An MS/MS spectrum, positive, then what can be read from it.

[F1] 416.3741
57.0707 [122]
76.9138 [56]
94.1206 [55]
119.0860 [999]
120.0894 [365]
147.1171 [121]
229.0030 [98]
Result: Best ion formula, uncertain: C24H50NO4+. Confidence 0.51. tR 3.8 min.
Fragment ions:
  57.0707 C4H9+
  119.0860 C9H11+
  147.1171 C11H15+

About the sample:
Organism: Homo sapiens
Sample: method: positive mode (ESI+); material: plasma; extract: chloroform/methanol (2:1)
Study: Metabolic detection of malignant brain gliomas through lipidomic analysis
